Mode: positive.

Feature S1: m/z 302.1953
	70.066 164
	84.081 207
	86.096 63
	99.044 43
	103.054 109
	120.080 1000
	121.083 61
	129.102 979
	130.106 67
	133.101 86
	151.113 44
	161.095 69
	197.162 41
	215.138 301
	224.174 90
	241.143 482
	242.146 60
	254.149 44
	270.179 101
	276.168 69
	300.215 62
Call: Low-mass fragments fit 86.096 C5H12N+, 84.081 C5H10N+, 70.066 C4H8N+. Possible markers: 84.081 (lysine or pipecolate immonium), 70.066 (proline immonium). RT 3.9 min.

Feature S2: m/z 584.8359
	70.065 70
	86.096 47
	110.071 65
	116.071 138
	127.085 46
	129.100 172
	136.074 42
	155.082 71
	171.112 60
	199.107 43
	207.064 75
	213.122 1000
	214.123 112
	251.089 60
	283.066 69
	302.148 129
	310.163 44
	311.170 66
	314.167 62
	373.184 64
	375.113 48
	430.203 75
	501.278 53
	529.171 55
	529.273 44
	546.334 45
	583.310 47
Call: Low-mass fragments fit 116.071 C5H10NO2+, 70.065 C4H8N+. RT 4.0 min.

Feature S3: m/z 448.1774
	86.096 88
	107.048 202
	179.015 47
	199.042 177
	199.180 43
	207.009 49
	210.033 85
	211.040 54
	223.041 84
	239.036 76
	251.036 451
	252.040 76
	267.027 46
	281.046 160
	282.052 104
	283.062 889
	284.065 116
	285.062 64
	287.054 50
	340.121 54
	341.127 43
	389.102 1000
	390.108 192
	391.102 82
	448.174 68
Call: Ion formula probably C23H30NO6S+. RT 4.0 min.
Peak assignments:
- 86.096: C5H12N+
- 107.048: C7H7O+
- 179.015: C9H7O2S+
- 199.042: C9H11O3S+
- 251.036: C12H11O4S+
- 281.046: C13H13O5S+
- 287.054: C15H11O6+
- 389.102: C20H21O6S+ (loss of C3H9N)
- 448.174: precursor
Ranked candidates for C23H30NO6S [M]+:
- COc1cc(C=C(SCc2ccc(O)cc2)C(=O)OCC[N+](C)(C)C)cc(OC)c1O (in silico): 0.15
- none of these: 0.85

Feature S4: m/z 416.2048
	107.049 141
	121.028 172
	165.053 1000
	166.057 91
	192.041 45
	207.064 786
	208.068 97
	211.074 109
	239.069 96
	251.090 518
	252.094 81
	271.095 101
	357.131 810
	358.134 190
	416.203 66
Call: Ion formula probably C23H30NO6+. RT 4.0 min.
Peak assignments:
- 107.049: C7H7O+
- 121.028: C7H5O2+
- 165.053: C9H9O3+
- 207.064: C11H11O4+
- 211.074: C14H11O2+
- 239.069: C15H11O3+
- 251.090: C13H15O5+
- 271.095: C16H15O4+
- 357.131: C20H21O6+ (loss of C3H9N)
- 416.203: precursor

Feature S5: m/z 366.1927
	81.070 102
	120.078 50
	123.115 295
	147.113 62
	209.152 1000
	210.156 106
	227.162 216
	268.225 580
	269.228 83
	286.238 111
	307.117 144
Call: Losses from the precursor: C3H9N to 307.117, SO3 to 286.238. RT 4.0 min.

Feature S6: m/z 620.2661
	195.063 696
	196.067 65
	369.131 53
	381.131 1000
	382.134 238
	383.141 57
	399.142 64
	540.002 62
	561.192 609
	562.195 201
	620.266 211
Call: Losses from the precursor: C3H9N to 561.192. Formula candidates: C38H38NO7+ 0.11; C31H42NO12+ 0.09. RT 3.8 min.

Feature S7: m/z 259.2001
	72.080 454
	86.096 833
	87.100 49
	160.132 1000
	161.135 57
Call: Formula candidates: C13H27N2O3+ 0.62. The first would be C13H26N2O3 as [M+H]+. If C13H27N2O3+: fragments: 160.132 C8H18NO2+, 86.096 C5H12N+, 72.080 C4H10N+. RT 3.9 min.

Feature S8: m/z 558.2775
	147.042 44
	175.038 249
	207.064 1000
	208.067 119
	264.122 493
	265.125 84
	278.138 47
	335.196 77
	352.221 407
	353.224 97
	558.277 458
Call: Tentatively N(1),N(8)-bis(sinapoyl)-spermidine, COc1cc(C=CC(=O)NCCCCNCCCNC(=O)C=Cc2cc(OC)c(O)c(OC)c2)cc(OC)c1O (C29H39N3O8, [M+H]+). RT 3.9 min.
Peak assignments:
- 175.038: C10H7O3+
- 207.064: C11H11O4+
- 264.122: C14H18NO4+
- 278.138: C15H20NO4+
- 352.221: C18H30N3O4+
- 558.277: precursor
Ranked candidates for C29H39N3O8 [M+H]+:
- N(1),N(8)-bis(sinapoyl)-spermidine, COc1cc(C=CC(=O)NCCCCNCCCNC(=O)C=Cc2cc(OC)c(O)c(OC)c2)cc(OC)c1O: 0.54
- COc1cc(C=CC(=O)NCCCCN(CCCN)C(=O)C=Cc2cc(OC)c(O)c(OC)c2)cc(OC)c1O: 0.11
- COc1cc(C=CC(=O)NCCCN(CCCCN)C(=O)C=Cc2cc(OC)c(O)c(OC)c2)cc(OC)c1O: 0.09
- none of these: 0.26

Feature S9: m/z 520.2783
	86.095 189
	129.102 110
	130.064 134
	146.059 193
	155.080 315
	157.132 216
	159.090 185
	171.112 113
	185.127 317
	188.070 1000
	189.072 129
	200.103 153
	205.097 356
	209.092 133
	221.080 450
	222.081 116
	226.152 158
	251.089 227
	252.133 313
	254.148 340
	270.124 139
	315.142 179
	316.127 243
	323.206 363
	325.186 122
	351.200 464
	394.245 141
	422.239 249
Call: Low-mass fragments fit 86.095 C5H12N+. Possible markers: 86.095 (leucine or isoleucine immonium). RT 4.1 min.

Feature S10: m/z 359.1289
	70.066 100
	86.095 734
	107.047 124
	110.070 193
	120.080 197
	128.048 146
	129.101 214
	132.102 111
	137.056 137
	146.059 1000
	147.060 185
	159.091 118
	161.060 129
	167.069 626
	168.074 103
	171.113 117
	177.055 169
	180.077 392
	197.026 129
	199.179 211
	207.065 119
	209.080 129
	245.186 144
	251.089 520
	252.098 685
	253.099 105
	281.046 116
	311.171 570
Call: Low-mass fragments fit 86.095 C5H12N+, 70.066 C4H8N+. Possible markers: 86.095 (leucine or isoleucine immonium). RT 3.8 min.

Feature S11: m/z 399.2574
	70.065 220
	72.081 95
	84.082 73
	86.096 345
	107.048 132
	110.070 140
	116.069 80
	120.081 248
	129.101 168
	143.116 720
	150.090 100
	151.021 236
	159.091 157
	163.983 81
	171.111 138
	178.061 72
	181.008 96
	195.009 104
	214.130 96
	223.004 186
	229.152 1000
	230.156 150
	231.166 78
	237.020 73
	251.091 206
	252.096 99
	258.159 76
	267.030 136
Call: Ion formula probably C19H35N4O5+. RT 3.8 min.
Peak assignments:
- 70.065: C4H8N+
- 72.081: C4H10N+
- 84.082: C5H10N+
- 86.096: C5H12N+
- 107.048: C7H7O+
- 110.070: C5H8N3+
- 120.081: C8H10N+
- 129.101: C6H13N2O+
- 143.116: C7H15N2O+
- 159.091: C10H11N2+
- 171.111: C8H15N2O2+
- 178.061: C8H8N3O2+
- 229.152: C11H21N2O3+
Ranked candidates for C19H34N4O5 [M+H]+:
- CCC(C)C(NC(=O)C1CCCN1C(=O)C(NC(=O)C(C)N)C(C)C)C(=O)O: 0.15
- none of these: 0.85

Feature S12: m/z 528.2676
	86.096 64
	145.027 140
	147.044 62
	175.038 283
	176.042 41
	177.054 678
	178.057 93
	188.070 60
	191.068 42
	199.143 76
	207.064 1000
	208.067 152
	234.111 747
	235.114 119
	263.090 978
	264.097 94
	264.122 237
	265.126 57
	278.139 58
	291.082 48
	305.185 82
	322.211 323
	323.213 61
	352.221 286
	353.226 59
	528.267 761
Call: Ion C28H38N3O7+, likely [M+H]+ of C28H37N3O7; structure open. RT 3.9 min.
Peak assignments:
- 86.096: C5H12N+
- 145.027: C9H5O2+
- 147.044: C9H7O2+
- 175.038: C10H7O3+
- 177.054: C10H9O3+
- 188.070: C11H10NO2+
- 199.143: C10H19N2O2+
- 207.064: C11H11O4+
- 234.111: C13H16NO3+
- 264.097: C12H14N3O4+
- 278.139: C15H20NO4+
- 291.082: C15H15O6+
- 305.185: C17H25N2O3+
- 322.211: C17H28N3O3+
- 352.221: C18H30N3O4+
- 528.267: precursor
Ranked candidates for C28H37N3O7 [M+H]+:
- COc1cc(C=CC(=O)NCCCCNCCCNC(=O)C=Cc2cc(OC)c(O)c(OC)c2)ccc1O: 0.04
- COc1cc(C=CC(=O)NCCCN(CCCCN)C(=O)C=Cc2cc(OC)c(O)c(OC)c2)ccc1O: 0.04
- COc1cc(C=CC(=O)NCCCNCCCCNC(=O)C=Cc2cc(OC)c(O)c(OC)c2)ccc1O: 0.03
- none of these: 0.89

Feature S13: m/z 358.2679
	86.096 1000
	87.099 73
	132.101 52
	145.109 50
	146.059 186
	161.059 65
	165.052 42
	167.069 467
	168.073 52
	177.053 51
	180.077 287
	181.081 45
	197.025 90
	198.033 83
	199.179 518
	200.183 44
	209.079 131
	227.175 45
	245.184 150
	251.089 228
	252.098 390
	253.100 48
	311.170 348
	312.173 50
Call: Ion C18H36N3O4+, likely [M+H]+ of C18H35N3O4; structure open. A better scan would help confirm this. RT 3.8 min.
Peak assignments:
- 86.096: C5H12N+
- 132.101: C6H14NO2+
- 146.059: C9H8NO+
- 161.059: C10H9O2+
- 167.069: C9H11O3+
- 180.077: C8H10N3O2+
- 199.179: C11H23N2O+
- 227.175: C12H23N2O2+
- 245.184: C12H25N2O3+
Ranked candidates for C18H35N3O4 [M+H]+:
- Leu-leu-leu, CC(C)CC(N)C(=O)NC(CC(C)C)C(=O)NC(CC(C)C)C(=O)O: 0.13
- Ile-Ile-Ile, CCC(C)C(N)C(=O)NC(C(=O)NC(C(=O)O)C(C)CC)C(C)CC: 0.03
- none of these: 0.84

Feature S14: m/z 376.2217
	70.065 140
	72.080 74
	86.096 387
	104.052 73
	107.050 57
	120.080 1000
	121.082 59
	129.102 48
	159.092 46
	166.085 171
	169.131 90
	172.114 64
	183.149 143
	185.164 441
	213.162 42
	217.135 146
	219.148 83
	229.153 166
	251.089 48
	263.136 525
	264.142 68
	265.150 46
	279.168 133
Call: Low-mass fragments fit 86.096 C5H12N+, 72.080 C4H10N+, 70.065 C4H8N+. Possible markers: 86.096 (leucine or isoleucine immonium). Formula candidates: C20H30N3O4+ 0.18. RT 3.9 min.

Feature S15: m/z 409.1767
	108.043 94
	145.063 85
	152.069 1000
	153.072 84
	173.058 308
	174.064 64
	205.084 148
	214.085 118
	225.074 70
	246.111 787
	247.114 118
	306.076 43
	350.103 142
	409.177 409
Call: Losses from the precursor: C3H9N to 350.103. Formula candidates: C23H25N2O5+ 0.17. RT 3.8 min.

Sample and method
Source given for the study: food metagenome
MS platform: maXis
Preparation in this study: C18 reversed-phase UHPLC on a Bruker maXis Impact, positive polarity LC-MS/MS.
Sample: method: maXis Impact C18 RP-UHPLC positive mode; setting: food; material: dijon mustard
Dataset: GFOP CMI workshop test data
Keywords: CMI workshop
Accession: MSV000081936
